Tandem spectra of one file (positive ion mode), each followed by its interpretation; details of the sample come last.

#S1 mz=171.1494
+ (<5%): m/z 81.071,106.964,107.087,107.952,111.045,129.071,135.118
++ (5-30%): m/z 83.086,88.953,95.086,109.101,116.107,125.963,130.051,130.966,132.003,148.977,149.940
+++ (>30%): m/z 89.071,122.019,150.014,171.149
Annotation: Best ion formula, uncertain: C9H19N2O+. This spectrum alone may not be enough to confirm it. It comes off at 4.6 min.

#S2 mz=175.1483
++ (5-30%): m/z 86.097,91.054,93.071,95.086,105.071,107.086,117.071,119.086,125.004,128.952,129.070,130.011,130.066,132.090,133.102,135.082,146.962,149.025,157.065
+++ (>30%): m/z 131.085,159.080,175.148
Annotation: Mass differences fit C3H6 to 133.102, C4H8 to 119.086, C5H8 to 107.086. Small ions: 131.085 C10H11+, 119.086 C9H11+, 107.086 C8H11+, 95.086 C7H11+, 93.071 C7H9+, 91.054 C7H7+. It comes off at 4.4 min.

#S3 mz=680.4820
+ (<5%): m/z 439.147,551.248
++ (5-30%): m/z 327.077 [C18H16O4P+],383.141 [C22H24O4P+],384.150,440.206,453.189,454.191,497.282 [C30H42O4P+],552.331,608.394,663.453 [C42H64O4P+ (loss of NH3)],664.454
+++ (>30%): m/z 439.203 [C26H32O4P+],495.266 [C30H40O4P+],496.269,551.328 [C34H48O4P+],607.390 [C38H56O4P+ (loss of C4H11N)]
Annotation: Likely Tris(2,4-di-tert-butylphenyl)phosphate, CC(C)(C)c1ccc(OP(=O)(Oc2ccc(C(C)(C)C)cc2C(C)(C)C)Oc2ccc(C(C)(C)C)cc2C(C)(C)C)c(C(C)(C)C)c1 (C42H63O4P, [M+NH4]+). Class: Organic phosphoric acids and derivatives. It comes off at 4.4 min.
Possible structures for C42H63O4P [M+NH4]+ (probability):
  Tris(2,4-di-tert-butylphenyl)phosphate, CC(C)(C)c1ccc(OP(=O)(Oc2ccc(C(C)(C)C)cc2C(C)(C)C)Oc2ccc(C(C)(C)C)cc2C(C)(C)C)c(C(C)(C)C)c1: 0.85
  not listed: 0.15

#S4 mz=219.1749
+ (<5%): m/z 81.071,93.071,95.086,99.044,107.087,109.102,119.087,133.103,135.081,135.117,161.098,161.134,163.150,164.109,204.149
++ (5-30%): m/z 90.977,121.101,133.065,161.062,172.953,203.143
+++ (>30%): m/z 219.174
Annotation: The ion is C15H23O+. It comes off at 4.4 min.

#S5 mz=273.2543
++ (5-30%): m/z 83.086 [C6H11+],84.082 [C5H10N+],107.086 [C8H11+],133.103,135.118,145.051,193.162,232.932,250.942,256.268
+++ (>30%): m/z 81.070 [C6H9+],95.086 [C7H11+],102.091 [C5H12NO+],109.101 [C8H13+],121.101,123.117,143.094,149.135,175.148,202.107,228.196 [C13H26NO2+ (loss of C2H7N)],273.257
Annotation: Best ion formula, uncertain: C15H33N2O2+. A better scan would help confirm this. It comes off at 4.5 min.

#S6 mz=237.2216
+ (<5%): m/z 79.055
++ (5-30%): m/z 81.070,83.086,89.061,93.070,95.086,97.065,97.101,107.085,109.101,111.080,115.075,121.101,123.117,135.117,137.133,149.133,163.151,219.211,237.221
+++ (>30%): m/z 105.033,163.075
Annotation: The ion is C16H29O+. It comes off at 4.4 min.

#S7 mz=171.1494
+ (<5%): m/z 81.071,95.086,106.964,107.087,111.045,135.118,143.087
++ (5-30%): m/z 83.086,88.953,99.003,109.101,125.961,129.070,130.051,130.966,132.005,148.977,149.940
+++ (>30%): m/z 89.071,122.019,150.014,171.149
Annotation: Best ion formula, uncertain: C9H19N2O+. This spectrum alone may not be enough to confirm it. It comes off at 4.3 min.

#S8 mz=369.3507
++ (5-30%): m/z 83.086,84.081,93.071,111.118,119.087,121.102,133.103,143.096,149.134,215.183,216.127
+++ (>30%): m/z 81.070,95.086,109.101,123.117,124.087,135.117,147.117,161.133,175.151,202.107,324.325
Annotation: Small ions: 161.133 C12H17+, 147.117 C11H15+, 109.101 C8H13+, 95.086 C7H11+, 93.071 C7H9+, 84.081 C5H10N+, 83.086 C6H11+, 81.070 C6H9+. It comes off at 4.5 min.

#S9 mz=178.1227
+ (<5%): m/z 81.071 [C6H9+ (loss of C5H7NO)],95.086 [C7H11+ (loss of C4H5NO)],97.991,105.071,116.002,119.087,120.054,121.102,133.103,150.055,152.072,155.977,159.083,161.135,162.063
++ (5-30%): m/z 88.022,91.054 [C7H7+ (loss of C4H9NO)],133.065 [C9H9O+ (loss of C2H7N)]
+++ (>30%): m/z 119.049 [C8H7O+ (loss of C3H9N)],161.060,178.123 [C11H16NO+ precursor]
Annotation: The ion is C11H16NO+. It comes off at 4.5 min.

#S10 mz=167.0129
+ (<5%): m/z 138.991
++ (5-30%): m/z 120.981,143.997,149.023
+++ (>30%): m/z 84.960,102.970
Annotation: Likely inorganic or metal-containing ion. It comes off at 4.4 min.

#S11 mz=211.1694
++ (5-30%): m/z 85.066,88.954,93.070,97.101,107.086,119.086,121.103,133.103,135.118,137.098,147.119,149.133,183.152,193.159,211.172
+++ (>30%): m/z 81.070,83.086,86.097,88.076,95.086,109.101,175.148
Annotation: Mass differences fit H2O to 193.159, 2 H2O to 175.148. Small ions: 149.133 C11H17+, 109.101 C8H13+, 107.086 C8H11+, 97.101 C7H13+, 95.086 C7H11+, 93.070 C7H9+, 85.066 C5H9O+, 83.086 C6H11+, 81.070 C6H9+. It comes off at 4.4 min.

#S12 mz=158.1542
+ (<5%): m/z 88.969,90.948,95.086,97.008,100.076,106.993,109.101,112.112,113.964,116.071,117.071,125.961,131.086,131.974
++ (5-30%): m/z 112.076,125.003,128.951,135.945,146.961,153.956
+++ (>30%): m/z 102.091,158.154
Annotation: Best ion formula, uncertain: C9H20NO+. It comes off at 4.4 min.

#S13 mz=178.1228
+ (<5%): m/z 81.070 [C6H9+ (loss of C5H7NO)],88.022,93.071,95.086 [C7H11+ (loss of C4H5NO)],97.991,105.071,109.102,116.002,119.087,120.054,121.101,133.103,150.055,155.977,159.083,161.133,162.065
++ (5-30%): m/z 91.054 [C7H7+ (loss of C4H9NO)],133.065 [C9H9O+ (loss of C2H7N)]
+++ (>30%): m/z 119.049 [C8H7O+ (loss of C3H9N)],161.060,178.123 [C11H16NO+ precursor]
Annotation: The ion is C11H16NO+. It comes off at 4.4 min.

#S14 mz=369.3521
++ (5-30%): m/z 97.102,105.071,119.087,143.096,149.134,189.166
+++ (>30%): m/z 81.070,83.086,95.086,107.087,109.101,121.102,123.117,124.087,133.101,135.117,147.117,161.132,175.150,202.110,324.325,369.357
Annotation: Small ions: 161.132 C12H17+, 147.117 C11H15+, 133.101 C10H13+, 124.087 C6H10N3+, 109.101 C8H13+, 97.102 C7H13+, 95.086 C7H11+, 83.086 C6H11+, 81.070 C6H9+. It comes off at 4.6 min.

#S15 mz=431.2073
+ (<5%): m/z 91.054,118.074,136.085,151.077,177.093
++ (5-30%): m/z 107.086 [C8H11+],120.089,133.065 [C9H9O+]
+++ (>30%): m/z 117.070 [C9H9+],119.086 [C9H11+],135.080 [C9H11O+]
Annotation: Best ion formula, uncertain: C24H31O7+. It comes off at 4.4 min.

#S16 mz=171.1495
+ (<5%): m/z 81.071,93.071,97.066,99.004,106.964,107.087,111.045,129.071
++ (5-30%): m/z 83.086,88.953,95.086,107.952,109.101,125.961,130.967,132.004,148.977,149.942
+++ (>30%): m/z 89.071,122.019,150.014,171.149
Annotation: Best ion formula, uncertain: C9H19N2O+. This spectrum alone may not be enough to confirm it. It comes off at 4.5 min.

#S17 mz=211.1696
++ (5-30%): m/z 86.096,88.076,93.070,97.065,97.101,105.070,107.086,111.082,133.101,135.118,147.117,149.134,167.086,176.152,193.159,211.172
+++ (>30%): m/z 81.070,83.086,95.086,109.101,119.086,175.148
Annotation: Mass differences fit H2O to 193.159, 2 H2O to 175.148. Small ions: 109.101 C8H13+, 107.086 C8H11+, 97.101 C7H13+, 95.086 C7H11+, 93.070 C7H9+, 83.086 C6H11+, 81.070 C6H9+. It comes off at 4.5 min.

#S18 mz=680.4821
++ (5-30%): m/z 327.084,383.141 [C22H24O4P+],384.152,440.208,453.188,552.332,608.394,664.456
+++ (>30%): m/z 439.203 [C26H32O4P+],495.266 [C30H40O4P+],496.269,551.329 [C34H48O4P+],607.392 [C38H56O4P+ (loss of C4H11N)],663.453 [C42H64O4P+ (loss of NH3)]
Annotation: Likely Tris(2,4-di-tert-butylphenyl)phosphate, CC(C)(C)c1ccc(OP(=O)(Oc2ccc(C(C)(C)C)cc2C(C)(C)C)Oc2ccc(C(C)(C)C)cc2C(C)(C)C)c(C(C)(C)C)c1 (C42H63O4P, [M+NH4]+). Class: Organic phosphoric acids and derivatives. It comes off at 4.5 min.
Possible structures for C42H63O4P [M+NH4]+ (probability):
  Tris(2,4-di-tert-butylphenyl)phosphate, CC(C)(C)c1ccc(OP(=O)(Oc2ccc(C(C)(C)C)cc2C(C)(C)C)Oc2ccc(C(C)(C)C)cc2C(C)(C)C)c(C(C)(C)C)c1: 0.86
  not listed: 0.14

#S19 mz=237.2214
++ (5-30%): m/z 79.054 [C6H7+],85.101 [C6H13+],89.060,93.070 [C7H9+],97.101 [C7H13+],107.086 [C8H11+],111.081 [C7H11O+],123.117,149.060,149.135
+++ (>30%): m/z 81.070 [C6H9+],83.086 [C6H11+],95.086 [C7H11+],97.065 [C6H9O+],105.033,109.101 [C8H13+],115.075,121.101,135.117,163.075,219.211 [C16H27+ (loss of H2O)],237.221 [C16H29O+ precursor]
Annotation: The ion is C16H29O+. It comes off at 4.5 min.

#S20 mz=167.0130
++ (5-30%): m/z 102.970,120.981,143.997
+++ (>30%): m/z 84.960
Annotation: Likely inorganic or metal-containing ion. It comes off at 4.5 min.

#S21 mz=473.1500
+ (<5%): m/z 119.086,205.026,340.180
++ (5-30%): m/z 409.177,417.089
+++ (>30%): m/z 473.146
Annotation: Mass differences fit C4H8 to 417.089. Small ions: 119.086 C9H11+. Formula candidates: C21H31O8P2+ 0.41. It comes off at 4.4 min.

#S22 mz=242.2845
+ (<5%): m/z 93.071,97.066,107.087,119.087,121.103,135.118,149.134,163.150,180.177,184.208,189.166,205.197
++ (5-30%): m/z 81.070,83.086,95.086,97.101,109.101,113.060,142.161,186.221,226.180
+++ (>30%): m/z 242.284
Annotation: Best ion formula, uncertain: C16H36N+. A better scan would help confirm this. It comes off at 4.4 min.

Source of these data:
Organisms in the study include: Homo sapiens, Propionibacterium acnes
Mass spectrometer: Q Exactive
Preparation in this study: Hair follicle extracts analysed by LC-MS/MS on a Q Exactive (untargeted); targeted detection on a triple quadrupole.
Project: hair follicles propimycin detection
Repository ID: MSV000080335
